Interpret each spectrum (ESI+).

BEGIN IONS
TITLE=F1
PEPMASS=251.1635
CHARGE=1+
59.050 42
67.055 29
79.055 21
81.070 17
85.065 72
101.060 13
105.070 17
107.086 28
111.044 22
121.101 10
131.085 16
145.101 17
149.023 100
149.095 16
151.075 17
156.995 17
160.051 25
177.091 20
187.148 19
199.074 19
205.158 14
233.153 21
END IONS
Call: C15H23O3+; most likely C15H22O3 as [M+H]+. No structure assigned. Estimated probability 0.95. It comes off at 8.2 min.
Peak assignments: 59.050 C3H7O+ (C12H16O2 lost); 67.055 C5H7+ (C10H16O3 lost); 79.055 C6H7+ (C9H16O3 lost); 81.070 C6H9+ (C9H14O3 lost); 85.065 C5H9O+ (C10H14O2 lost); 101.060 C5H9O2+ (C10H14O lost); 105.070 C8H9+ (C7H14O3 lost); 107.086 C8H11+ (C7H12O3 lost); 111.044 C6H7O2+ (C9H16O lost); 121.101 C9H13+ (C6H10O3 lost); 131.085 C10H11+ (C5H12O3 lost); 145.101 C11H13+ (C4H10O3 lost); 149.095 C10H13O+ (C5H10O2 lost); 151.075 C9H11O2+ (C6H12O lost); 177.091 C11H13O2+ (C4H10O lost); 187.148 C14H19+ (CH2O2 + H2O lost); 205.158 C14H21O+ (CH2O2 lost); 233.153 C15H21O2+ (H2O lost)

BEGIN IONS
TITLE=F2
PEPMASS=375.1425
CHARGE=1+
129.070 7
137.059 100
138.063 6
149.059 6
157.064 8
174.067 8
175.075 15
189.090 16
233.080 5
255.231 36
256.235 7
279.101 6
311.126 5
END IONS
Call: [M+H]+ of C20H22O7; a weak lead is Nortrachelogenin, COc1cc(CC2COC(=O)C2(O)Cc2ccc(O)c(OC)c2)ccc1O or something close to it. Class: Furanoid lignans. Estimated probability 0.66. It comes off at 8.2 min.
Possible structures for C20H22O7 [M+H]+ (probability): Nortrachelogenin, COc1cc(CC2COC(=O)C2(O)Cc2ccc(O)c(OC)c2)ccc1O 34%; Hydroxymatairesinol, COc1cc(CC2C(=O)OCC2C(O)c2ccc(O)c(OC)c2)ccc1O 7%; COc1cc(CC2(O)CC(c3ccc(O)c(OC)c3)COC2=O)ccc1O 4%; not listed 55%
Peak assignments: 129.070 C10H9+; 137.059 C8H9O2+; 149.059 C9H9O2+; 157.064 C11H9O+; 175.075 C11H11O2+; 189.090 C12H13O2+ (C8H10O5 lost); 233.080 C13H13O4+ (C7H10O3 lost); 279.101 C18H15O3+ (C2H8O4 lost); 311.126 C19H19O4+ (CH2O2 + H2O lost)

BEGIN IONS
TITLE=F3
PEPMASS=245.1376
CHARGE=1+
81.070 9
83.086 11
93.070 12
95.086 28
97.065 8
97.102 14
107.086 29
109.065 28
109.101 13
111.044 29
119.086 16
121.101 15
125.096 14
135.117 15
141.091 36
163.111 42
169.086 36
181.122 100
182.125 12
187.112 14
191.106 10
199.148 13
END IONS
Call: C12H21O5+; most likely C12H20O5 as [M+H]+. No structure assigned. Estimated probability 0.88. It comes off at 8.1 min.
Peak assignments: 81.070 C6H9+ (C6H12O5 lost); 83.086 C6H11+ (C6H10O5 lost); 93.070 C7H9+ (C5H12O5 lost); 95.086 C7H11+ (C5H10O5 lost); 97.065 C6H9O+ (C6H12O4 lost); 97.102 C7H13+ (C5H8O5 lost); 107.086 C8H11+ (C4H10O5 lost); 109.065 C7H9O+ (C5H12O4 lost); 109.101 C8H13+ (C4H8O5 lost); 111.044 C6H7O2+ (C6H14O3 lost); 119.086 C9H11+ (C3H10O5 lost); 121.101 C9H13+ (C3H8O5 lost); 125.096 C8H13O+ (C4H8O4 lost); 135.117 C10H15+ (C2H6O5 lost); 141.091 C8H13O2+ (C4H8O3 lost); 163.111 C11H15O+ (CH6O4 lost); 169.086 C9H13O3+ (C3H8O2 lost); 181.122 C11H17O2+ (CH2O2 + H2O lost); 191.106 C12H15O2+ (3 H2O lost)

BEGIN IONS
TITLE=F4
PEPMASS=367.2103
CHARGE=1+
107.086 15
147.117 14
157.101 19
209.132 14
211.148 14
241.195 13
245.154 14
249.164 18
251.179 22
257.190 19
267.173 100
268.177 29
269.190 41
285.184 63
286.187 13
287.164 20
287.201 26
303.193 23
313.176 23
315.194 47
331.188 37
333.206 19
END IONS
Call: C20H31O6+; most likely C20H30O6 as [M+H]+. No structure assigned. Estimated probability 0.86. It comes off at 8.1 min.
Peak assignments: 107.086 C8H11+; 147.117 C11H15+; 157.101 C12H13+; 241.195 C18H25+ (C2H6O6 lost); 245.154 C16H21O2+ (C4H10O4 lost); 249.164 C19H21+ (CH10O6 lost); 251.179 C19H23+ (CH8O6 lost); 257.190 C18H25O+ (C2H6O5 lost); 267.173 C19H23O+ (CH8O5 lost); 269.190 C19H25O+ (CH6O5 lost); 285.184 C19H25O2+ (CH6O4 lost); 287.164 C18H23O3+ (C2H8O3 lost); 287.201 C19H27O2+ (CH4O4 lost); 331.188 C20H27O4+ (2 H2O lost)

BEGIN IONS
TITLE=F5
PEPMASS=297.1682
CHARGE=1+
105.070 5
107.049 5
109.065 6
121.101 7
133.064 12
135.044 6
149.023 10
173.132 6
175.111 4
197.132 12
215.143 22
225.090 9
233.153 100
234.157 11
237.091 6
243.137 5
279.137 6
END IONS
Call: C16H25O5+; most likely C16H24O5 as [M+H]+. No structure assigned. Estimated probability 0.89. It comes off at 8.2 min.
Peak assignments: 105.070 C8H9+ (C8H16O5 lost); 107.049 C7H7O+ (C9H18O4 lost); 109.065 C7H9O+ (C9H16O4 lost); 121.101 C9H13+ (C7H12O5 lost); 133.064 C9H9O+ (C7H16O4 lost); 135.044 C8H7O2+ (C8H18O3 lost); 149.023 C8H5O3+ (C8H20O2 lost); 173.132 C13H17+ (C3H8O5 lost); 175.111 C12H15O+ (C4H10O4 lost); 197.132 C15H17+ (CH8O5 lost); 215.143 C15H19O+ (CH6O4 lost); 233.153 C15H21O2+ (CH2O2 + H2O lost); 243.137 C16H19O2+ (3 H2O lost)

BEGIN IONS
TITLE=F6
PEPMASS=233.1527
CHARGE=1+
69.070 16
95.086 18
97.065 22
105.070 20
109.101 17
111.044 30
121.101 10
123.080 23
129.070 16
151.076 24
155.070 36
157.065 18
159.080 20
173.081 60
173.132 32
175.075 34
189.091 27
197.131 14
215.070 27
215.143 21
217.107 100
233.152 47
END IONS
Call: Composition C15H21O2+; not identified further. Estimated probability 0.98. It comes off at 8.2 min.
Peak assignments: 69.070 C5H9+ (C10H12O2 lost); 95.086 C7H11+ (C8H10O2 lost); 97.065 C6H9O+ (C9H12O lost); 105.070 C8H9+ (C7H12O2 lost); 109.101 C8H13+ (C7H8O2 lost); 111.044 C6H7O2+ (C9H14 lost); 121.101 C9H13+ (C6H8O2 lost); 123.080 C8H11O+ (C7H10O lost); 129.070 C10H9+ (C5H12O2 lost); 151.076 C9H11O2+ (C6H10 lost); 159.080 C11H11O+ (C4H10O lost); 173.132 C13H17+ (C2H4O2 lost); 175.075 C11H11O2+ (C4H10 lost); 189.091 C12H13O2+ (C3H8 lost); 197.131 C15H17+ (2 H2O lost); 215.143 C15H19O+ (H2O lost); 233.152 C15H21O2+ (precursor)

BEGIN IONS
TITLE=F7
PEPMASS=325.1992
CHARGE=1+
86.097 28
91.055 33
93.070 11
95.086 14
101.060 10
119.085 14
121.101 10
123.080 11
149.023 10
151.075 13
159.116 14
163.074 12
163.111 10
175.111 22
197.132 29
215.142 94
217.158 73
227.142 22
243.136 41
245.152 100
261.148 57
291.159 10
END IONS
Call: By mass alone: 159.116 C12H15+, 121.101 C9H13+, 119.085 C9H11+, 101.060 C5H9O2+, 95.086 C7H11+, 93.070 C7H9+, 91.055 C7H7+, 86.097 C5H12N+. Possible markers: 91.055 (benzyl or tropylium), 86.097 (leucine or isoleucine immonium). It comes off at 8.2 min.

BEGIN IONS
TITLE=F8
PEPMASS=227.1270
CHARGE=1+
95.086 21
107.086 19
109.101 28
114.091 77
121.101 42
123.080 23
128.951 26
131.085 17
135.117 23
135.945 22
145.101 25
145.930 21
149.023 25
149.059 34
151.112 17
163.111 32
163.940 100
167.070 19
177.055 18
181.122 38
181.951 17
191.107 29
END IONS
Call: C12H19O4+; most likely C12H18O4 as [M+H]+. No structure assigned. This scan alone may not settle the call. Estimated probability 0.88. It comes off at 8.1 min.
Peak assignments: 95.086 C7H11+ (C5H8O4 lost); 107.086 C8H11+ (C4H8O4 lost); 109.101 C8H13+ (C4H6O4 lost); 121.101 C9H13+ (C3H6O4 lost); 123.080 C8H11O+ (C4H8O3 lost); 131.085 C10H11+ (C2H8O4 lost); 135.117 C10H15+ (C2H4O4 lost); 145.101 C11H13+ (CH6O4 lost); 149.059 C9H9O2+ (C3H10O2 lost); 151.112 C10H15O+ (C2H4O3 lost); 163.111 C11H15O+ (CH2O2 + H2O lost); 167.070 C9H11O3+ (C3H8O lost); 181.122 C11H17O2+ (CH2O2 lost); 191.107 C12H15O2+ (2 H2O lost)

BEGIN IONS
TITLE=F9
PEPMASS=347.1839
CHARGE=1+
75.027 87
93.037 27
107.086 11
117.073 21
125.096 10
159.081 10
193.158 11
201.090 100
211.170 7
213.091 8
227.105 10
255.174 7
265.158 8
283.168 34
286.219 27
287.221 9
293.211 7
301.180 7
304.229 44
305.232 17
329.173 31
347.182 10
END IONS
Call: C20H27O5+; most likely C20H26O5 as [M+H]+. No structure assigned. Much of the strong signal is not assigned to this ion. It comes off at 8.1 min.

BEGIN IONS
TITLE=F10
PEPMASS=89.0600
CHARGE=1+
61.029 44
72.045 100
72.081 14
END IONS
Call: Ion formula probably C4H9O2+. Possibly formed in the source. Much of the strong signal is not assigned to this ion. It comes off at 8.2 min.

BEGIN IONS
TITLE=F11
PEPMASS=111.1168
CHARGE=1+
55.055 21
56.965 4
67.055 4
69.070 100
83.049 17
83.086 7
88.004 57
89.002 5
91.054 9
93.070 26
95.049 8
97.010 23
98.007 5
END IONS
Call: Composition C8H15+; not identified further. Possibly formed in the source. It comes off at 8.2 min.

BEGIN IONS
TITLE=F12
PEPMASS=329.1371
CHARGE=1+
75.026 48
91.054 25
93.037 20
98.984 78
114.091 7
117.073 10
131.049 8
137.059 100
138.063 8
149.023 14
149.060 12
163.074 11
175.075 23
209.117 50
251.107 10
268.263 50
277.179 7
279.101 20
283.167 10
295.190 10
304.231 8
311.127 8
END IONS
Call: C19H21O5+; most likely C19H20O5 as [M+H]+. No structure assigned. Estimated probability 0.75. It comes off at 8.2 min.
Peak assignments: 91.054 C7H7+; 131.049 C9H7O+ (C10H14O4 lost); 137.059 C8H9O2+ (C11H12O3 lost); 149.023 C8H5O3+ (C11H16O2 lost); 149.060 C9H9O2+ (C10H12O3 lost); 163.074 C10H11O2+ (C9H10O3 lost); 175.075 C11H11O2+ (C8H10O3 lost); 209.117 C12H17O3+ (C7H4O2 lost); 251.107 C17H15O2+ (C2H6O3 lost); 279.101 C18H15O3+ (CH6O2 lost); 311.127 C19H19O4+ (H2O lost)

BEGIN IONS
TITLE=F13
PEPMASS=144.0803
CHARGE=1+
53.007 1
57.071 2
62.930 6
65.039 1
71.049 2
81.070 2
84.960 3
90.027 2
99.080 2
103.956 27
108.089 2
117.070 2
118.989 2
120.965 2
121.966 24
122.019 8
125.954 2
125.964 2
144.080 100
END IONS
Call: Reads as inorganic or metal-containing ion. Estimated probability 0.80. It comes off at 8.1 min.

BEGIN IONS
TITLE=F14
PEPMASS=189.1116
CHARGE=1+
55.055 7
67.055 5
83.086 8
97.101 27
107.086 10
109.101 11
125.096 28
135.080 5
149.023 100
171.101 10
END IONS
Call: Tentatively Azelaic acid, O=C(O)CCCCCCCC(=O)O (C9H16O4, [M+H]+). Much of the strong signal is not assigned to this ion. It comes off at 8.1 min.

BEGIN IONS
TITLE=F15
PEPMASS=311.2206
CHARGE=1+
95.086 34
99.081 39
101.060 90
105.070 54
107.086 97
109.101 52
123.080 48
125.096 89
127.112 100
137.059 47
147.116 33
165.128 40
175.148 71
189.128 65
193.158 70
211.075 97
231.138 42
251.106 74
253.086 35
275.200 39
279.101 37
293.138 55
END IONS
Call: Composition C18H31O4+; not identified further. This scan alone may not settle the call. Estimated probability 0.98. It comes off at 8.1 min.
Peak assignments: 95.086 C7H11+; 99.081 C6H11O+; 101.060 C5H9O2+; 105.070 C8H9+; 107.086 C8H11+; 109.101 C8H13+; 123.080 C8H11O+ (C10H20O3 lost); 125.096 C8H13O+ (C10H18O3 lost); 127.112 C8H15O+ (C10H16O3 lost); 137.059 C8H9O2+ (C10H22O2 lost); 147.116 C11H15+ (C7H16O4 lost); 165.128 C11H17O+ (C7H14O3 lost); 175.148 C13H19+ (C5H12O4 lost); 193.158 C13H21O+ (C5H10O3 lost); 231.138 C15H19O2+ (C3H12O2 lost); 275.200 C18H27O2+ (2 H2O lost)

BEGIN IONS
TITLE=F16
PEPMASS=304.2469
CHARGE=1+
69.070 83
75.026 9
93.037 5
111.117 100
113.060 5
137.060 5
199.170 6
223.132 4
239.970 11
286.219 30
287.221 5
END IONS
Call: Likely 2,2,4-Trimethyl-1,3-pentadienol diisobutyrate, CC(C)C(=O)OCC(C)(C)C(OC(=O)C(C)C)C(C)C (C16H30O4, [M+NH4]+). Class: Carboxylic acids and derivatives. Estimated probability 0.85. It comes off at 8.1 min.
Possible structures for C16H30O4 [M+NH4]+ (probability): 2,2,4-Trimethyl-1,3-pentadienol diisobutyrate, CC(C)C(=O)OCC(C)(C)C(OC(=O)C(C)C)C(C)C 85%; not listed 15%
Peak assignments: 69.070 C5H9+; 111.117 C8H15+ (C8H19NO4 lost); 113.060 C6H9O2+ (C10H25NO2 lost); 137.060 C8H9O2+ (C8H25NO2 lost); 199.170 C12H23O2+ (C4H11NO2 lost)

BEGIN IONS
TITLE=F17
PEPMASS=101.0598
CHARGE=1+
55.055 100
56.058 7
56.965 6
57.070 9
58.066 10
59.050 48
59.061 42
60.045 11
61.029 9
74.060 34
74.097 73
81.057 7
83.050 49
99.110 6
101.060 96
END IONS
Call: Likely 5-valerolactone, O=C1CCCCO1 or a close isomer (C5H8O2, [M+H]+). Class: Lactones. Estimated probability 0.73. It comes off at 8.1 min.
Possible structures for C5H8O2 [M+H]+ (probability): 5-valerolactone, O=C1CCCCO1 49%; pent-3-enoic acid, CC=CCC(=O)O 5%; Gamma-Valerolactone, CC1CCC(=O)O1 5%; 3,3-Dimethylacrylic acid, CC(C)=CC(=O)O 5%; not listed 36%
Peak assignments: 55.055 C4H7+ (CH2O2 lost); 57.070 C4H9+ (CO2 lost); 59.050 C3H7O+ (C2H2O lost); 61.029 C2H5O2+ (C3H4 lost); 83.050 C5H7O+ (H2O lost); 101.060 C5H9O2+ (precursor)

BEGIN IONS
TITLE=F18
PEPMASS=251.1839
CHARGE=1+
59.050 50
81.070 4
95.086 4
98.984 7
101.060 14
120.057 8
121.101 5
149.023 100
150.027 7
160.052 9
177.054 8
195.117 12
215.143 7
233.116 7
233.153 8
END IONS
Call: Not annotated. It comes off at 8.2 min.

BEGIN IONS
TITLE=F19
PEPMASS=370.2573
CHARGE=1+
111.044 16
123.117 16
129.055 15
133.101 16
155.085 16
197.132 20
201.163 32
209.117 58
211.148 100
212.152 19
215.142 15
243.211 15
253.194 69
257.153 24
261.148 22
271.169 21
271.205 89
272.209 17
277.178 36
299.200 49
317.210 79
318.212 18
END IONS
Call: C20H36NO5+; most likely C20H32O5 as [M+NH4]+. No structure assigned. Estimated probability 0.93. It comes off at 8.0 min.
Peak assignments: 111.044 C6H7O2+; 123.117 C9H15+; 129.055 C6H9O3+; 133.101 C10H13+; 155.085 C12H11+; 197.132 C15H17+ (C5H19NO5 lost); 201.163 C15H21+ (C5H15NO5 lost); 209.117 C12H17O3+ (C8H19NO2 lost); 243.211 C18H27+ (C2H9NO5 lost); 253.194 C19H25+ (CH11NO5 lost); 257.153 C17H21O2+ (C3H15NO3 lost); 271.169 C18H23O2+ (C2H13NO3 lost); 271.205 C19H27O+ (CH9NO4 lost); 277.178 C17H25O3+ (C3H11NO2 lost); 299.200 C20H27O2+ (H9NO3 lost); 317.210 C20H29O3+ (2 H2O + NH3 lost)

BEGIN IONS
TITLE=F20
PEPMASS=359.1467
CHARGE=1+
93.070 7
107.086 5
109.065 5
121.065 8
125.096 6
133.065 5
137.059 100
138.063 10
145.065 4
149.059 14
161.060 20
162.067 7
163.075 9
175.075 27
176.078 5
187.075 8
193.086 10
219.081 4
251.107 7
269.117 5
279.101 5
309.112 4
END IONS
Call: C20H23O6+; most likely C20H22O6 as [M+H]+. No structure assigned. Estimated probability 0.75. It comes off at 8.0 min.
Peak assignments: 93.070 C7H9+; 107.086 C8H11+; 109.065 C7H9O+; 121.065 C8H9O+; 125.096 C8H13O+; 133.065 C9H9O+; 137.059 C8H9O2+; 145.065 C10H9O+; 149.059 C9H9O2+; 161.060 C10H9O2+ (C10H14O4 lost); 163.075 C10H11O2+ (C10H12O4 lost); 175.075 C11H11O2+ (C9H12O4 lost); 187.075 C12H11O2+ (C8H12O4 lost); 193.086 C11H13O3+ (C9H10O3 lost); 251.107 C17H15O2+ (C3H8O4 lost); 269.117 C17H17O3+ (C3H6O3 lost); 279.101 C18H15O3+ (C2H8O3 lost); 309.112 C19H17O4+ (CH6O2 lost)

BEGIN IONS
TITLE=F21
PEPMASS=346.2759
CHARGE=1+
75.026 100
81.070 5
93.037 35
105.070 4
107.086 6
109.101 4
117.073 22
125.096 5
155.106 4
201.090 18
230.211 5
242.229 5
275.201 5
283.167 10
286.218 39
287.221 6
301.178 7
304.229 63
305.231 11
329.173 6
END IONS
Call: Ion formula probably C19H40NO2S+. This scan alone may not settle the call. Estimated probability 0.65. It comes off at 8.2 min.
Peak assignments: 75.026 C3H7S+; 81.070 C6H9+; 93.037 C3H9OS+; 105.070 C8H9+; 107.086 C8H11+; 109.101 C8H13+; 117.073 C6H13S+; 125.096 C8H13O+; 155.106 C9H15O2+ (C10H25NS lost); 230.211 C13H28NO2+ (C6H12S lost); 286.218 C16H32NOS+ (C3H8O lost); 304.229 C16H34NO2S+ (C3H6 lost)

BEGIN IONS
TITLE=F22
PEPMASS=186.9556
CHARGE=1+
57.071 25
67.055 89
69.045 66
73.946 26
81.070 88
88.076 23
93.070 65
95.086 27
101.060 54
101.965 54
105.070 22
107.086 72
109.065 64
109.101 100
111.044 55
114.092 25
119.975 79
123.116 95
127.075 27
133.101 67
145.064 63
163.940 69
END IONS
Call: Reads as inorganic or metal-containing ion. This scan alone may not settle the call. Estimated probability 0.78. It comes off at 8.2 min.

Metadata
Listed for the study as a whole: Bacteria, Fungi
Mass spectrometer: Q Exactive Plus
Sample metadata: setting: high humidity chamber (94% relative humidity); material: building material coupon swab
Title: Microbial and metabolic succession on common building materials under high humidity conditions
